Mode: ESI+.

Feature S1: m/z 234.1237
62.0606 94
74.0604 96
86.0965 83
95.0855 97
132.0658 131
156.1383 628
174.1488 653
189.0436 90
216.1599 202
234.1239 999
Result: Best ion formula, uncertain: C12H16N3O2+. This scan alone may not settle the call. Much of the strong signal is not assigned to this ion. tR 117 s.

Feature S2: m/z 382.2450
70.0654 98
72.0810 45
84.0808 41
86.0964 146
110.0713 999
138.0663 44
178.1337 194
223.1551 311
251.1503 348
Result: Tentatively CCC(C)C(N)C(=O)NC(Cc1cnc[nH]1)C(=O)NC(CC(C)C)C(=O)O or a related isomer (C18H31N5O4, [M+H]+). Class: Polypeptides. Confidence 0.52. tR 115 s.
Ranked candidates for C18H31N5O4 [M+H]+: CC(C)CC(N)C(=O)NC(Cc1cnc[nH]1)C(=O)NC(CC(C)C)C(=O)O, p=0.15 | CCC(C)C(NC(=O)C(Cc1cnc[nH]1)NC(=O)C(N)CC(C)C)C(=O)O, p=0.09 | CCC(C)C(N)C(=O)NC(Cc1cnc[nH]1)C(=O)NC(CC(C)C)C(=O)O, p=0.05 | CCC(C)C(N)C(=O)NC(Cc1cnc[nH]1)C(=O)NC(C(=O)O)C(C)CC, p=0.04 | other, p=0.67
Peaks: 70.0654 = C4H8N+ | 72.0810 = C4H10N+ | 84.0808 = C5H10N+ | 86.0964 = C5H12N+ | 110.0713 = C5H8N3+ | 138.0663 = C6H8N3O+ | 178.1337 = C10H16N3+ | 223.1551 = C11H19N4O+ | 251.1503 = C12H19N4O2+

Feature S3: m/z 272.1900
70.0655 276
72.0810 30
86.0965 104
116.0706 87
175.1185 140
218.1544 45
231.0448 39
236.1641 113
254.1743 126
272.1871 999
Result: By mass alone: 86.0965 C5H12N+, 72.0810 C4H10N+, 70.0655 C4H8N+. Commonly read as 86.0965 (leucine or isoleucine immonium), 70.0655 (proline immonium), though other structures fit. tR 115 s.

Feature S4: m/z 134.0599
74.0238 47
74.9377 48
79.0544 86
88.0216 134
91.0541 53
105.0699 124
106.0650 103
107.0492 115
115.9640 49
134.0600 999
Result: Best ion formula, uncertain: C8H8NO+. tR 116 s.

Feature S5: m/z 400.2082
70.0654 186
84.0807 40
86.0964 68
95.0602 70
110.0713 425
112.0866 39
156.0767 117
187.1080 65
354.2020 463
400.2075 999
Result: Best ion formula, uncertain: C18H30N3O7+. This scan alone may not settle the call. Confidence 0.72. tR 117 s.
Ranked candidates for C18H29N3O7 [M+H]+: O=C(CCCCCCCC(=O)OCC(O)CO)NC(Cc1cnc[nH]1)C(=O)O (in silico), p=0.08 | CCC(CO)(CO)COC(=O)CCCCC(=O)NC(Cc1cnc[nH]1)C(=O)O (in silico), p=0.03 | other, p=0.89
Peaks: 70.0654 = C4H8N+ | 84.0807 = C5H10N+ | 86.0964 = C5H12N+ | 95.0602 = C5H7N2+ | 110.0713 = C5H8N3+ | 112.0866 = C5H10N3+ | 156.0767 = C6H10N3O2+ | 187.1080 = C8H15N2O3+ | 354.2020 = C17H28N3O5+ (loss of CH2O2) | 400.2075 = C18H30N3O7+ precursor

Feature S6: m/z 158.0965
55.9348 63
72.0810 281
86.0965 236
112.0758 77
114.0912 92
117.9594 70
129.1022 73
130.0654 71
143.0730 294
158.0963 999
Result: Best ion formula, uncertain: C11H12N+. tR 115 s.

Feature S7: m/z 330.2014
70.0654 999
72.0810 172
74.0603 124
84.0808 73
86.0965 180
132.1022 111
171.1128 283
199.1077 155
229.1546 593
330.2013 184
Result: C15H28N3O5+; most likely C15H27N3O5 as [M+H]+. No structure assigned. Confidence 0.99. tR 116 s.
Ranked candidates for C15H27N3O5 [M+H]+: Thr-Pro-Ile, CCC(C)C(NC(=O)C1CCCN1C(=O)C(N)C(C)O)C(=O)O, p=0.27 | Thr-Pro-Leu, CC(C)CC(NC(=O)C1CCCN1C(=O)C(N)C(C)O)C(=O)O, p=0.15 | other, p=0.58
Peaks: 70.0654 = C4H8N+ | 72.0810 = C4H10N+ | 74.0603 = C3H8NO+ | 84.0808 = C5H10N+ | 86.0965 = C5H12N+ | 132.1022 = C6H14NO2+ | 171.1128 = C8H15N2O2+ | 199.1077 = C9H15N2O3+ | 229.1546 = C11H21N2O3+ | 330.2013 = C15H28N3O5+ precursor

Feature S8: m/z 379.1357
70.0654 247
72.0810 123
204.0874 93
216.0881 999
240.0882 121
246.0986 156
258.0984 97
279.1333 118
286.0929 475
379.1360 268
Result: C15H19N6O6+; most likely C15H18N6O6 as [M+H]+. No structure assigned. Confidence 0.89. tR 117 s.
Ranked candidates for C15H18N6O6 [M+H]+: COC(=O)NC(C(=O)O)C(O)Cc1c(C)nc2n(C)c3nc[nH]c3c(=O)n12 (in silico), p=0.22 | other, p=0.78
Peaks: 70.0654 = C4H8N+ | 72.0810 = C4H10N+ | 216.0881 = C10H10N5O+ | 240.0882 = C12H10N5O+ | 246.0986 = C11H12N5O2+ | 258.0984 = C12H12N5O2+ | 286.0929 = C13H12N5O3+ (loss of C2H7NO3) | 379.1360 = C15H19N6O6+ precursor

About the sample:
Sample origin: Homo sapiens
MS platform: Q Exactive
Preparation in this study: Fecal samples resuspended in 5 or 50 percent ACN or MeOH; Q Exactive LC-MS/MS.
This injection: material: feces; extract: 50% methanol
Study: Fecal characterization test dataset
